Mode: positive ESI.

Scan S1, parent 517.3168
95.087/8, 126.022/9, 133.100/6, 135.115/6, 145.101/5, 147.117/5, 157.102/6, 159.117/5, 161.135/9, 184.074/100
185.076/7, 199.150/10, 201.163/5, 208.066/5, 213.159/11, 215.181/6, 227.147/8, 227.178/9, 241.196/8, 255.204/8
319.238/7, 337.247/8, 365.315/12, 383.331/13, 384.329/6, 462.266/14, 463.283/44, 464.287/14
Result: Low-mass fragments fit 159.117 C12H15+, 157.102 C12H13+, 147.117 C11H15+, 145.101 C11H13+. No formula scored well. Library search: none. Observed at 5.4 min.

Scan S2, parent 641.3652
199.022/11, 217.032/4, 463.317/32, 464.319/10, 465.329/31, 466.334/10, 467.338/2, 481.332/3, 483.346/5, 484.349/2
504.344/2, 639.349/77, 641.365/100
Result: The ion is C35H54NaO9+. This scan alone may not settle the call. Observed at 5.5 min.

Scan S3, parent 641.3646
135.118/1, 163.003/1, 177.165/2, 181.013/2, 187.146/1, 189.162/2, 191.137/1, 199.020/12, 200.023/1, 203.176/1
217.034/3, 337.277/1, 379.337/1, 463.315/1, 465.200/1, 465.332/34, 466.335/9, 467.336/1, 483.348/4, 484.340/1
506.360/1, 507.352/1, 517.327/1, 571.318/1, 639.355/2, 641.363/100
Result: Likely formula C35H54O9 ([M+Na]+, ion C35H54NaO9+). Observed at 5.6 min.
Candidates for C35H54O9 [M+Na]+, with the chance of each: CC1(C)CCC2C(=O)CC3(C)C(=CCC4C5(C)CCC(OC6OC(C(=O)O)C(O)C(O)C6O)C(C)(CO)C5CCC43C)C2C1 (21%); CC1(C)CCC2(O)C(=O)CC3(C)C(=CCC4C5(C)CCC(OC6OC(C(=O)O)C(O)C(O)C6O)C(C)(C)C5CCC43C)C2C1 (14%); none of these (65%)
Annotated peaks: 181.013 = C8H5O5+; 189.162 = C14H21+; 199.020 = C6H8NaO6+; 217.034 = C8H9O7+; 465.332 = C29H46NaO3+; 483.348 = C31H47O4+; 641.363 = C35H54NaO9+ precursor

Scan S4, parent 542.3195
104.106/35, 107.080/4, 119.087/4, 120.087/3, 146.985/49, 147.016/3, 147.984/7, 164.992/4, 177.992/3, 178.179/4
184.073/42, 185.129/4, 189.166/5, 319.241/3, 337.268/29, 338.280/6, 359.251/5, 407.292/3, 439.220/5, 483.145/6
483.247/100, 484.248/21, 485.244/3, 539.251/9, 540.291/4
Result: Likely formula C26H50NO7P ([M+Na]+, ion C26H50NNaO7P+). Class: Glycerophospholipids. Observed at 5.7 min.
Annotated peaks: 104.106 = C5H14NO+; 164.992 = C2H7NaO5P+; 337.268 = C19H38NaO3+; 439.220 = C21H37NaO6P+; 483.247 = C23H41NaO7P+ loss of C3H9N

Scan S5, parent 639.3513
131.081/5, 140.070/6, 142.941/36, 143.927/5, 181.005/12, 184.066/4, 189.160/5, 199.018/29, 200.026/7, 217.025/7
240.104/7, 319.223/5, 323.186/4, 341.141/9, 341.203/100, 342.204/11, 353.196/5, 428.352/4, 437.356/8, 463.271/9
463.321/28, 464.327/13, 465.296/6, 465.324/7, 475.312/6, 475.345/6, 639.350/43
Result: Best ion formula, uncertain: C35H52NaO9+. This scan alone may not settle the call. Much of the strong signal is not assigned to this ion. Observed at 6.0 min.

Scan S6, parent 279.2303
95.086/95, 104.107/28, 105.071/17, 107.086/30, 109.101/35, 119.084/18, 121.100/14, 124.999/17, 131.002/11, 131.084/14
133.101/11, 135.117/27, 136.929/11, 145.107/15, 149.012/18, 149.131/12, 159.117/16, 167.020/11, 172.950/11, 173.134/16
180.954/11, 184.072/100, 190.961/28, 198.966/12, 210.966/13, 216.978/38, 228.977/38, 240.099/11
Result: Low-mass fragments fit 133.101 C10H13+, 109.101 C8H13+. No formula scored well. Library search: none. Observed at 6.1 min.

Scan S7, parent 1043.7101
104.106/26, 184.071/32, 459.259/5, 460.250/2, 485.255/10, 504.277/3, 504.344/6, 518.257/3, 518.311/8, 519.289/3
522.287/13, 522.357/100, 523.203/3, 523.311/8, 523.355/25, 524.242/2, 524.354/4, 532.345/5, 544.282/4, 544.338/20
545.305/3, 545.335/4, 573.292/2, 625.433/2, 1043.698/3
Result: The ion is C52H105N2O14P2+. Much of the strong signal is not assigned to this ion. Observed at 6.1 min.

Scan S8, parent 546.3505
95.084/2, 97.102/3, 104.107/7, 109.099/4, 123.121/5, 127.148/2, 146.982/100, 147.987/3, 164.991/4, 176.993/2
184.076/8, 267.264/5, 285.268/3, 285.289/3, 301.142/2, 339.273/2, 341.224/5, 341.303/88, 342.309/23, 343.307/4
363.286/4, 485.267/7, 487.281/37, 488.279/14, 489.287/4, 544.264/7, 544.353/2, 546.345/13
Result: Probably LPC 18:0, C26H54NO7P, as [M+Na]+. Observed at 6.3 min.
Annotated peaks: 104.107 = C5H14NO+; 146.982 = C2H5NaO4P+; 164.991 = C2H7NaO5P+; 184.076 = C12H10NO+; 341.303 = C21H41O3+; 487.281 = C23H45NaO7P+ loss of C3H9N; 546.345 = C26H54NNaO7P+ precursor

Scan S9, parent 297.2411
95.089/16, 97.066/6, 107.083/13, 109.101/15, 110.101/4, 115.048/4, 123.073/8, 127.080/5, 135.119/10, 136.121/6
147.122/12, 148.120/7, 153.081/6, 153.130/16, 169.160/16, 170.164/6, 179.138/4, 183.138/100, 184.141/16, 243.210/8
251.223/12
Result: Likely formula C18H32O3 ([M+H]+, ion C18H33O3+). Observed at 6.5 min.
Annotated peaks: 109.101 = C8H13+; 183.138 = C11H19O2+; 243.210 = C18H27+ loss of 3 H2O

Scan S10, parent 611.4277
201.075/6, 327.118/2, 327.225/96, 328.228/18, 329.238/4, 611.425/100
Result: Best ion formula, uncertain: C36H60NaO6+. This scan alone may not settle the call. Much of the strong signal is not assigned to this ion. Observed at 7.6 min.

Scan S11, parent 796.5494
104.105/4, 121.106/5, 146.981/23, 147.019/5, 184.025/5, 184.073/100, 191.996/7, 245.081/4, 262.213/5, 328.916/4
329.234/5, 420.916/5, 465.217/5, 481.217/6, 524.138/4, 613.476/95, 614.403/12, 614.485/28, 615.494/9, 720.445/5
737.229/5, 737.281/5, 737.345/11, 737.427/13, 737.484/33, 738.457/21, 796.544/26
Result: Best ion formula, uncertain: C42H80NNaO9P+. This scan alone may not settle the call. Observed at 8.1 min.
Annotated peaks: 146.981 = C2H5NaO4P+; 147.019 = C3H9NaO3P+; 184.025 = C7H6NO5+; 245.081 = C14H13O4+; 262.213 = C15H29NNaO+; 796.544 = C42H80NNaO9P+ precursor

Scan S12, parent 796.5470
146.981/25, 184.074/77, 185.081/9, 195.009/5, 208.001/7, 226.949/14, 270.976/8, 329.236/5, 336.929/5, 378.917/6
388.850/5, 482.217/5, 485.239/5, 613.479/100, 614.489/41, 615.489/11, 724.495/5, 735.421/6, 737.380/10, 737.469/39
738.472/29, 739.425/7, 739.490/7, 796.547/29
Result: Tentatively the lipid PC 34:2;O (C42H80NO9P, [M+Na]+). Observed at 8.1 min.
Annotated peaks: 146.981 = C2H5NaO4P+; 185.081 = C9H13O4+; 737.469 = C39H71NaO9P+ loss of C3H9N; 738.472 = C38H70NNaO9P+ loss of C4H10; 739.490 = C39H73NaO9P+ loss of C3H7N; 796.547 = C42H80NNaO9P+ precursor

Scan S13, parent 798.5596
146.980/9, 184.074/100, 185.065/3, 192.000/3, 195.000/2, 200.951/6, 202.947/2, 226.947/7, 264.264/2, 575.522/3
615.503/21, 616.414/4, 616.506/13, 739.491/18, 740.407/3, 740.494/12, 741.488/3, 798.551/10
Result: Best ion formula, uncertain: C44H81NO9P+. This scan alone may not settle the call. Observed at 8.4 min.
Annotated peaks: 739.491 = C41H72O9P+ loss of C3H9N; 740.494 = C41H73O9P+•

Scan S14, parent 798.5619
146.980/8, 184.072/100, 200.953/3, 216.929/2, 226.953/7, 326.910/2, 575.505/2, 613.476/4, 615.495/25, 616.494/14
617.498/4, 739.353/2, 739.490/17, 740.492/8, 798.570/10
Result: Best ion formula, uncertain: C44H81NO9P+. This scan alone may not settle the call. Observed at 8.5 min.
Annotated peaks: 184.072 = C5H15NO4P+; 615.495 = C39H67O5+; 616.494 = C38H66NO5+; 739.490 = C41H72O9P+ loss of C3H9N; 798.570 = C44H81NO9P+ precursor

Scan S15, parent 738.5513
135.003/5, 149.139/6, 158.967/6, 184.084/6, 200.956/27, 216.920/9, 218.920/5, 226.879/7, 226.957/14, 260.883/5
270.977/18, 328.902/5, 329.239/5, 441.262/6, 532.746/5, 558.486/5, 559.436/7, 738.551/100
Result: Best ion formula, uncertain: C40H77NNaO9+. This ion alone may not settle the call. Observed at 8.5 min.

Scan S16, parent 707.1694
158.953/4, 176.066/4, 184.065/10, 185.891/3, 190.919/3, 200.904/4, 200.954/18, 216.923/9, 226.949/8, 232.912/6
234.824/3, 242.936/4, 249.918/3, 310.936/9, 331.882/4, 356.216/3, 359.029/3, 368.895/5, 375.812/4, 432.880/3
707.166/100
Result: Likely siloxane background ion. This scan alone may not settle the call. Observed at 8.6 min.

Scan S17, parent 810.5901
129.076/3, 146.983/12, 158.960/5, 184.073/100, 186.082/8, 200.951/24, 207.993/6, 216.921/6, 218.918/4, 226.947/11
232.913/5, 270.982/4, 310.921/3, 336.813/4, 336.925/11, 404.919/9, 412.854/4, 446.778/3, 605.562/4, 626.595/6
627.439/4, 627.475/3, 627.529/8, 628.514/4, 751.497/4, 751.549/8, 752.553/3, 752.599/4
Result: Best ion formula, uncertain: C44H86NNaO8P+. This scan alone may not settle the call. Observed at 8.7 min.
Annotated peaks: 146.983 = C4H4O4P+

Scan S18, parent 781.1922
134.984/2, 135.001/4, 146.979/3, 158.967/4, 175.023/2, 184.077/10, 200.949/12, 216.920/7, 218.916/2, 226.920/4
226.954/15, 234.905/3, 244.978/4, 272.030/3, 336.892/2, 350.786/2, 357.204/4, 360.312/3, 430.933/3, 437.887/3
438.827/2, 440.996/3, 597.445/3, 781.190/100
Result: Likely siloxane background ion. This scan alone may not settle the call. Observed at 9.0 min.

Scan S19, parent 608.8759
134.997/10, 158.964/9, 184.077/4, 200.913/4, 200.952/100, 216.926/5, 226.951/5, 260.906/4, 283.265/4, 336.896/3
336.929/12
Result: Likely inorganic or metal-containing ion. Observed at 9.2 min.

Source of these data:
Source given for the study: animalia
Acquired on: maXis
Preparation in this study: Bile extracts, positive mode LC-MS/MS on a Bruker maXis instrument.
Material: bile
Method: positive mode LC-MS/MS, maXis
Project: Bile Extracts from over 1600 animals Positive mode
